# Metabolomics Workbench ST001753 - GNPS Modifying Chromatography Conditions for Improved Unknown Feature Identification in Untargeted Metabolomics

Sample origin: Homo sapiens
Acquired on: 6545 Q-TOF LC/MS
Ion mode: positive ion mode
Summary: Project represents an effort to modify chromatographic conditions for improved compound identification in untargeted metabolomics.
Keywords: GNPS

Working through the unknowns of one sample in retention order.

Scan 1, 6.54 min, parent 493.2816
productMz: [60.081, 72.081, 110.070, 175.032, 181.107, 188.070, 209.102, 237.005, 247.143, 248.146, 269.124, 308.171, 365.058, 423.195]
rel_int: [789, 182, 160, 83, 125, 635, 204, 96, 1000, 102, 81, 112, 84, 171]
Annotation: Best ion formula, uncertain: C28H37N4O4+.
Peak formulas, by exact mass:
- m/z 60.081 C3H10N+
- m/z 72.081 C4H10N+
- m/z 181.107 C8H13N4O+
- m/z 188.070 C11H10NO2+
- m/z 209.102 C9H13N4O2+
- m/z 247.143 C14H19N2O2+
- m/z 269.124 C11H17N4O4+
- m/z 308.171 C16H24N2O4+•

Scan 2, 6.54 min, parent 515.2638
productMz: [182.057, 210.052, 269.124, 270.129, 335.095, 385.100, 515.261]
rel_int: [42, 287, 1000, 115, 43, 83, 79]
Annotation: Best ion formula, uncertain: C28H36N4NaO4+.
Peak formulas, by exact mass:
- m/z 182.057 C10H9NNaO+
- m/z 515.261 C28H36N4NaO4+ (precursor)

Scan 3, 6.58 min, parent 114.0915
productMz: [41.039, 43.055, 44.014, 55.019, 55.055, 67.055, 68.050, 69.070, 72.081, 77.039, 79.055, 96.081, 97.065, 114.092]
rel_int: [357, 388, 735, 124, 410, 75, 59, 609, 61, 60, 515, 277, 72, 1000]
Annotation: Likely Caprolactam, OC1=NCCCCC1 or a close isomer (C6H11NO, [M+H]+). Likely class: Lactams.
Chance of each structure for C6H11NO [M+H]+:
- 0.47 Caprolactam, OC1=NCCCCC1
- 0.03 Cyclohexanone oxime, ON=C1CCCCC1
- 0.50 something else
Peak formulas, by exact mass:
- m/z 41.039 C3H5+
- m/z 43.055 C3H7+
- m/z 44.014 CH2NO+
- m/z 55.019 C3H3O+
- m/z 55.055 C4H7+
- m/z 67.055 C5H7+
- m/z 68.050 C4H6N+
- m/z 69.070 C5H9+
- m/z 72.081 C4H10N+
- m/z 79.055 C6H7+
- m/z 96.081 C6H10N+
- m/z 97.065 C6H9O+
- m/z 114.092 C6H12NO+ (precursor)

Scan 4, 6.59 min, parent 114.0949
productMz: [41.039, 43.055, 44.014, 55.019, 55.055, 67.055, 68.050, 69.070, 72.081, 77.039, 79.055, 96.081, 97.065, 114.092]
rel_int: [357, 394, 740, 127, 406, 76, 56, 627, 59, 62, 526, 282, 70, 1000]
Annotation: No confident match or formula.

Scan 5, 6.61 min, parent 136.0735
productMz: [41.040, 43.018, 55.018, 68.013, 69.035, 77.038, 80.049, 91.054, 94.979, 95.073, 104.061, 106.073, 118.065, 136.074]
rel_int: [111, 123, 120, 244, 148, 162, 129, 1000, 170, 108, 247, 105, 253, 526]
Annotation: The ion is C6H11NNaO+. This ion alone may not settle the call.

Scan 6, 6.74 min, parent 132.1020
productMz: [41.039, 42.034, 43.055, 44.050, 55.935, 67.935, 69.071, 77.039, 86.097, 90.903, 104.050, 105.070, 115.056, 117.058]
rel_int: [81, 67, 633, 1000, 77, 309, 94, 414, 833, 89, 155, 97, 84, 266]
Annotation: Likely Leucine, CC(C)CC(N)C(=O)O or a close isomer (C6H13NO2, [M+H]+).
Chance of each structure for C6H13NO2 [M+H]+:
- 0.76 Leucine, CC(C)CC(N)C(=O)O
- 0.24 something else
Peak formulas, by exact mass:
- m/z 41.039 C3H5+
- m/z 42.034 C2H4N+
- m/z 43.055 C3H7+
- m/z 44.050 C2H6N+
- m/z 69.071 C5H9+
- m/z 86.097 C5H12N+

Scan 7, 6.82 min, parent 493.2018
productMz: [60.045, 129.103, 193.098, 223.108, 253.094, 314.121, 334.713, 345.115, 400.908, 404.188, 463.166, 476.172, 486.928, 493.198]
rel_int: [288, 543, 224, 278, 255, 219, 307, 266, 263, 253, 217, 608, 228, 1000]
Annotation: Likely formula C19H30N6O8 ([M+Na]+, ion C19H30N6NaO8+). This ion alone may not settle the call.
Peak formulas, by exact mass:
- m/z 60.045 C2H6NO+
- m/z 129.103 C6H13N2O+
- m/z 404.188 C17H27N5NaO5+
- m/z 463.166 C18H26N5NaO8+•
- m/z 476.172 C19H27N5NaO8+
- m/z 493.198 C19H30N6NaO8+ (precursor)

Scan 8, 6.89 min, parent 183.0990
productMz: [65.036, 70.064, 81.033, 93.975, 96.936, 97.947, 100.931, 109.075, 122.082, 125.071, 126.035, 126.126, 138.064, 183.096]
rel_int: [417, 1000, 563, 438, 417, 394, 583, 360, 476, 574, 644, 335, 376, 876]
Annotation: Low-mass fragments fit 122.082 C4H12NO3+, 109.075 C6H9N2+.

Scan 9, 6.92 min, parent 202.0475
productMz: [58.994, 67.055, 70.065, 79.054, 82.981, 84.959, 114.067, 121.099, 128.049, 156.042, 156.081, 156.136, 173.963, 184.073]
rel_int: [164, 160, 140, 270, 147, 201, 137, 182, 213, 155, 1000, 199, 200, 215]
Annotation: Precursor loses CH2O2 to 156.042. Low-mass fragments fit 79.054 C6H7+.

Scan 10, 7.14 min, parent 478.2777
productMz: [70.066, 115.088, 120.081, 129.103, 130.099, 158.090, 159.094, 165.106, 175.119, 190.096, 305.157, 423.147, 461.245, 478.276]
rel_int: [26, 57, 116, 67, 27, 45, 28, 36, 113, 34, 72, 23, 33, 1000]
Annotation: Best ion formula, uncertain: C22H36N7O5+.
Chance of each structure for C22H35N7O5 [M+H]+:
- 0.07 CC(C)C(NC(=O)CN)C(=O)NC(Cc1ccccc1)C(=O)NC(CCCN=C(N)N)C(=O)O
- 0.03 CC(C)C(NC(=O)CNC(=O)C(N)Cc1ccccc1)C(=O)NC(CCCNC(=N)N)C(=O)O (in silico)
- 0.90 something else
Peak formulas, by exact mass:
- m/z 70.066 C4H8N+
- m/z 120.081 C8H10N+
- m/z 129.103 C6H13N2O+
- m/z 175.119 C6H15N4O2+
- m/z 305.157 C10H21N6O5+
- m/z 478.276 C22H36N7O5+ (precursor)

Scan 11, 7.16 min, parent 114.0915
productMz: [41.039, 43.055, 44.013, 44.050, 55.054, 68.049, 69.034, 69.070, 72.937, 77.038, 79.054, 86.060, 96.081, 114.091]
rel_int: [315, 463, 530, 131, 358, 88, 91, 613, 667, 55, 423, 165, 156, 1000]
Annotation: The ion is C6H12NO+. Likely class: Lactams.
Peak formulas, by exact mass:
- m/z 41.039 C3H5+
- m/z 43.055 C3H7+
- m/z 44.013 CH2NO+
- m/z 44.050 C2H6N+
- m/z 55.054 C4H7+
- m/z 68.049 C4H6N+
- m/z 69.034 C4H5O+
- m/z 69.070 C5H9+
- m/z 79.054 C6H7+
- m/z 86.060 C4H8NO+
- m/z 96.081 C6H10N+
- m/z 114.091 C6H12NO+ (precursor)

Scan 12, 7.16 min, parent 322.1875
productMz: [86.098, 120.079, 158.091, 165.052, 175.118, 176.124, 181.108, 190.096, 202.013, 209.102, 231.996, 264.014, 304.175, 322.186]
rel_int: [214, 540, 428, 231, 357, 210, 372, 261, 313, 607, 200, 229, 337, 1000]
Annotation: [M+H]+ of C15H23N5O3; a weak lead is N=C(N)NCCCC(NC(=O)C(N)Cc1ccccc1)C(=O)O or something close to it.

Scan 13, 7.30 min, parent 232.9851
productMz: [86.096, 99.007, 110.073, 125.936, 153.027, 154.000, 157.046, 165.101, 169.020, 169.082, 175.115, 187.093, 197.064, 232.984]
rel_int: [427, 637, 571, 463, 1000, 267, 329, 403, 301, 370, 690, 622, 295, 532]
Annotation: Precursor loses SO3 to 153.027. Low-mass fragments fit 99.007 C4H3O3+.

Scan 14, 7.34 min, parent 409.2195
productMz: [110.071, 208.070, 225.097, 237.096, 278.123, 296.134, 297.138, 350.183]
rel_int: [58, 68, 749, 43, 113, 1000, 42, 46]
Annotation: Best ion formula, uncertain: C18H29N6O5+.
Peak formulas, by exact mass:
- m/z 110.071 C5H8N3+
- m/z 208.070 C9H10N3O3+
- m/z 225.097 C9H13N4O3+
- m/z 237.096 C10H13N4O3+
- m/z 278.123 C12H16N5O3+
- m/z 296.134 C12H18N5O4+
- m/z 350.183 C16H24N5O4+

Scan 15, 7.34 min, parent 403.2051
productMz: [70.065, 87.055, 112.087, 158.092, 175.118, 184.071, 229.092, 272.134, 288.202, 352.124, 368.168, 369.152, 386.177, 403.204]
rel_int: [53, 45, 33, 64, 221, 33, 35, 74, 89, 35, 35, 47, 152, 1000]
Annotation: [M+H]+ of C14H26N8O6; a weak lead is Asn-Asn-Arg, NC(=O)CC(N)C(=O)NC(CC(N)=O)C(=O)NC(CCCN=C(N)N)C(=O)O or something close to it. Likely class: Polypeptides.
Chance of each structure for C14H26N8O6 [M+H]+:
- 0.58 Asn-Asn-Arg, NC(=O)CC(N)C(=O)NC(CC(N)=O)C(=O)NC(CCCN=C(N)N)C(=O)O
- 0.42 something else
Peak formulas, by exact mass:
- m/z 70.065 C4H8N+
- m/z 87.055 C3H7N2O+
- m/z 112.087 C5H10N3+
- m/z 158.092 C6H12N3O2+
- m/z 175.118 C6H15N4O2+
- m/z 184.071 C7H10N3O3+
- m/z 229.092 C8H13N4O4+
- m/z 288.202 C12H26N5O3+
- m/z 368.168 C14H22N7O5+
- m/z 386.177 C14H24N7O6+
- m/z 403.204 C14H27N8O6+ (precursor)

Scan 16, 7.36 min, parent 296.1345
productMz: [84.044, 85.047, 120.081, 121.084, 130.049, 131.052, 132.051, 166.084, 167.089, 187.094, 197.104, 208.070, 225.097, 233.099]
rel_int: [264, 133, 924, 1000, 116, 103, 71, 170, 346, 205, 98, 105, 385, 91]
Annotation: Low-mass fragments fit 130.049 C5H8NO3+, 84.044 C4H6NO+.

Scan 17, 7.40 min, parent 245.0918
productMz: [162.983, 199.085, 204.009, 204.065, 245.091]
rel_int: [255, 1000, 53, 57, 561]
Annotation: Likely formula C13H12N2O3 ([M+H]+, ion C13H13N2O3+).
Peak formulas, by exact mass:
- m/z 199.085 C12H11N2O+
- m/z 204.065 C11H10NO3+
- m/z 245.091 C13H13N2O3+ (precursor)

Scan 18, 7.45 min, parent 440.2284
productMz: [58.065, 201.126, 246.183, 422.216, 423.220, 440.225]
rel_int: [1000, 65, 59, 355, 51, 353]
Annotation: [M+H]+ of C22H33NO8; a weak lead is CN(C)CC(c1ccc(OC2OC(C(=O)O)C(O)C(O)C2O)cc1)C1(O)CCCCC1 or something close to it. Likely class: Organooxygen compounds.
Chance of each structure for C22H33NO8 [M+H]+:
- 0.40 CN(C)CC(c1ccc(OC2OC(C(=O)O)C(O)C(O)C2O)cc1)C1(O)CCCCC1
- 0.60 something else
Peak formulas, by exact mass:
- m/z 58.065 C3H8N+
- m/z 201.126 C14H17O+
- m/z 422.216 C22H32NO7+
- m/z 440.225 C22H34NO8+ (precursor)

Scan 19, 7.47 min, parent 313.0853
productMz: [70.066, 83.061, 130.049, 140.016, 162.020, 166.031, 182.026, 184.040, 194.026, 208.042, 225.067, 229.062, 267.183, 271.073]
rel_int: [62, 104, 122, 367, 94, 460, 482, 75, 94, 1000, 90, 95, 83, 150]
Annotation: [M+H]+ of C13H16N2O5S, probably Acetaminophen mercapturate, CC(=O)Nc1ccc(O)c(SCC(NC(C)=O)C(=O)O)c1. Likely class: Carboxylic acids and derivatives.
Chance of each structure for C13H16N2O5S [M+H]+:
- 0.73 Acetaminophen mercapturate, CC(=O)Nc1ccc(O)c(SCC(NC(C)=O)C(=O)O)c1
- 0.27 something else
Peak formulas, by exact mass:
- m/z 70.066 C4H8N+
- m/z 83.061 C4H7N2+
- m/z 130.049 C5H8NO3+ (*CC(NC(C)=O)C(=O)O)
- m/z 140.016 C6H6NOS+
- m/z 166.031 C8H8NOS+
- m/z 182.026 C8H8NO2S+ (*Sc1cc(NC(C)=O)ccc1O)
- m/z 194.026 C9H8NO2S+
- m/z 208.042 C10H10NO2S+
- m/z 229.062 C9H13N2O3S+
- m/z 271.073 C11H15N2O4S+

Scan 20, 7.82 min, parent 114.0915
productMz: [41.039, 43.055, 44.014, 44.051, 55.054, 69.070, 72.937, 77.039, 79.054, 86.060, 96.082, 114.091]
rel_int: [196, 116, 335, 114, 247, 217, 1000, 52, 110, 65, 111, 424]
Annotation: [M+H]+ of C6H11NO; best candidate, uncertain: Caprolactam, OC1=NCCCCC1.

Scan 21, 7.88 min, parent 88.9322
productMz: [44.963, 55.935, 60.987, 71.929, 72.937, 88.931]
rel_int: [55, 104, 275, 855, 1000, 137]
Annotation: Likely inorganic or metal-containing ion.

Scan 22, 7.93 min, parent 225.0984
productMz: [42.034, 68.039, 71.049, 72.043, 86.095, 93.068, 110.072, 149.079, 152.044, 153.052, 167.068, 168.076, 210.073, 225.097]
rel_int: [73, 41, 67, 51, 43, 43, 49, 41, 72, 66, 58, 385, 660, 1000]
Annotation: [M+H]+ of C9H12N4O3; best candidate, uncertain: Theacrine, Cn1c(=O)c2c(n(C)c1=O)n(C)c(=O)n2C.
Chance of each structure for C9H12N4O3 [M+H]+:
- 0.58 Theacrine, Cn1c(=O)c2c(n(C)c1=O)n(C)c(=O)n2C
- 0.09 8-methoxy-1,3,7-trimethylpurine-2,6-dione, COc1nc2c(c(=O)n(C)c(=O)n2C)n1C
- 0.05 8-methoxy-1,3,9-trimethylpurine-2,6-dione, COc1nc2c(=O)n(C)c(=O)n(C)c2n1C
- 0.03 2,8-dimethoxy-1,7-dimethylpurin-6-one, COc1nc2nc(OC)n(C)c2c(=O)n1C
- 0.25 something else
Peak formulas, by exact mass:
- m/z 42.034 C2H4N+
- m/z 71.049 C4H7O+
- m/z 152.044 C6H6N3O2+
- m/z 168.076 C7H10N3O2+
- m/z 210.073 C8H10N4O3+•
- m/z 225.097 C9H13N4O3+ (precursor)

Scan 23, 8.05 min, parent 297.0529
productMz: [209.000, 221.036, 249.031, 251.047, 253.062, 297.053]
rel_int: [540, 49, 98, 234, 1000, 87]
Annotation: Precursor loses CO2 to 253.062, CH2O2 to 251.047. Formula candidates: C14H14ClO5+ (score 0.29, explains 70%).

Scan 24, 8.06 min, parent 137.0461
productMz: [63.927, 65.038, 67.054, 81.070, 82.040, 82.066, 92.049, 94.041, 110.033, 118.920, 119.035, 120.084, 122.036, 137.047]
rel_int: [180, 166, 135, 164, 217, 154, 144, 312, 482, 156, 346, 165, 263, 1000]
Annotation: Best ion formula, uncertain: C5H5N4O+. The call may need more than this one scan.

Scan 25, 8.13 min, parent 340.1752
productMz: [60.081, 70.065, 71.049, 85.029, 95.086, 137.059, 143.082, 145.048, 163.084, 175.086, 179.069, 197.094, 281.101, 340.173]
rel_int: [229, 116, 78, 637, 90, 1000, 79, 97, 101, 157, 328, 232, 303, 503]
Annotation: Likely formula C17H25NO6 ([M+H]+, ion C17H26NO6+).
Peak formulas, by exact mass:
- m/z 60.081 C3H10N+
- m/z 70.065 C4H8N+
- m/z 71.049 C4H7O+
- m/z 85.029 C4H5O2+
- m/z 95.086 C7H11+
- m/z 137.059 C8H9O2+
- m/z 179.069 C10H11O3+
- m/z 281.101 C14H17O6+
- m/z 340.173 C17H26NO6+ (precursor)

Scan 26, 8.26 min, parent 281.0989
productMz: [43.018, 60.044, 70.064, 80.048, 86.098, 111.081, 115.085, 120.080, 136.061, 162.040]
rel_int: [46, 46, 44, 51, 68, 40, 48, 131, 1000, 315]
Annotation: Low-mass fragments fit 120.080 C8H10N+.

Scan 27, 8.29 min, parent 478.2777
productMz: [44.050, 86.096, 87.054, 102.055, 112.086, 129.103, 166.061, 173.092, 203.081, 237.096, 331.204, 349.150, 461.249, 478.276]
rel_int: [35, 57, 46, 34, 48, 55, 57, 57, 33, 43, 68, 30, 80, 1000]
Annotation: Precursor loses NH3 to 461.249. Low-mass fragments fit 129.103 C6H13N2O+, 102.055 C4H8NO2+, 87.054 C3H7N2O+, 86.096 C5H12N+, 44.050 C2H6N+.

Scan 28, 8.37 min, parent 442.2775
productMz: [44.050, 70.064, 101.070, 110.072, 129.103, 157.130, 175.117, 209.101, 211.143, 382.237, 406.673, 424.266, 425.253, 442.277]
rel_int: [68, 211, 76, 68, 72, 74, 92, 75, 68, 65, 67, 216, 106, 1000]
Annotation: Precursor loses H2O to 424.266. Low-mass fragments fit 101.070 C4H9N2O+, 70.064 C4H8N+, 44.050 C2H6N+.

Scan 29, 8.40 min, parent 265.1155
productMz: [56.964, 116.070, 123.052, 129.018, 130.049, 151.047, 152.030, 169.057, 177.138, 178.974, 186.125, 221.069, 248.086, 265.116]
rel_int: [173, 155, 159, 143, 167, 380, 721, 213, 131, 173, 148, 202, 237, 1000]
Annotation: Best ion formula, uncertain: C11H18N2NaO4+.
